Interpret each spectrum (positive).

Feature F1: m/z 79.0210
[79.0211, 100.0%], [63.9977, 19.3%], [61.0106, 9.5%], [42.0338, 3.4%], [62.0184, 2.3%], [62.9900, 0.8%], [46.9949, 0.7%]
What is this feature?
Likely Dimethyl sulfoxide, C[S+](C)[O-] (C2H6OS, [M+H]+). RT 1.9 min. Energy setting: 50.
Peak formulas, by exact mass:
61.0106 = C2H5S+
79.0211 = C2H7OS+ precursor
Chance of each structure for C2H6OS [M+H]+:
77% Dimethyl sulfoxide, C[S+](C)[O-]
23% other

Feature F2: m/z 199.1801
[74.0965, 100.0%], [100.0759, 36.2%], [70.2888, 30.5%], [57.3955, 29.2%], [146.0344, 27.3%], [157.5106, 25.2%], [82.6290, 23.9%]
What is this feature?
Likely formula C11H22N2O ([M+H]+, ion C11H23N2O+). Class: Organic carbonic acids and derivatives. RT 1.9 min. Energy setting: 50.
Peak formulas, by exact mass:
74.0965 = C4H12N+
100.0759 = C5H10NO+
Chance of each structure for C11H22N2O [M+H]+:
37% 3-cyclohexyl-1,1-diethylurea, CCN(CC)C(=O)NC1CCCCC1
63% other

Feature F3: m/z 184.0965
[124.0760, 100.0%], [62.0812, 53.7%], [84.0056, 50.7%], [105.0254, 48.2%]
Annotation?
Likely formula C9H13NO3 ([M+H]+, ion C9H14NO3+). Some main peaks are unassigned, so the spectrum may be mixed. RT 1.9 min. Energy setting: 50.

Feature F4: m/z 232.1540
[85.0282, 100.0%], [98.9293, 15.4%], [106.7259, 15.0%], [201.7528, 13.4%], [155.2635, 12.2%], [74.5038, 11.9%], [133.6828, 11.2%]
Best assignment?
The ion is C11H22NO4+. A better scan would help confirm this. RT 1.9 min. Energy setting: 50.
Peak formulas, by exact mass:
85.0282 = C4H5O2+

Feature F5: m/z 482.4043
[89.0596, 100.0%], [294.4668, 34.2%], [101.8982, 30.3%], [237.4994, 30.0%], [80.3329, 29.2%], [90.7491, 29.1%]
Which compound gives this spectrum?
The ion is C25H56NO7+. A better scan would help confirm this. Some main peaks are unassigned, so the spectrum may be mixed. RT 1.9 min. Energy setting: 50.

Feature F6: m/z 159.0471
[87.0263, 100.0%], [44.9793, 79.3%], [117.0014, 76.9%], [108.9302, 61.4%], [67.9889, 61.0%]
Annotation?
Tentative composition C7H11O2S+. RT 1.9 min. Energy setting: 50.
Peak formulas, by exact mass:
44.9793 = CHS+
67.9889 = C3O2+•
87.0263 = C4H7S+
Chance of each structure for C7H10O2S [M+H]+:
39% CC(=O)SC1=C(C)OCC1
61% other

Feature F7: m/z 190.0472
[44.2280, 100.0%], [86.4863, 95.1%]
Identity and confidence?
The ion is C8H9NNaO3+. This ion alone may not settle the call. Some main peaks are unassigned, so the spectrum may be mixed. RT 1.9 min. Energy setting: 50.

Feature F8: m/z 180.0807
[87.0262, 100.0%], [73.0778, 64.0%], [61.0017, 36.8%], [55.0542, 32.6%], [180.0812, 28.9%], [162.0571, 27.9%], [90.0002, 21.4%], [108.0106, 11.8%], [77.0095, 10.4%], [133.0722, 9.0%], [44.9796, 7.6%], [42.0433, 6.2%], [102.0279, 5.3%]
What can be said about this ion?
Tentative composition C13H10N+. May be an in-source fragment. Some main peaks are unassigned, so the spectrum may be mixed. RT 1.9 min. Energy setting: 50.

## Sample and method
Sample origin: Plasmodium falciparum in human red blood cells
Mass spectrometer: Thermo Orbitrap Exploris 240
Sample metadata: health: infected; strain: PfD7-GFP; time: 8 h; dose: 41 µM; material: red blood cells; chromatography: HILIC; Atlantis Premier BEH Z-HILIC (100 x 2.1mm, 1.7um)
Title: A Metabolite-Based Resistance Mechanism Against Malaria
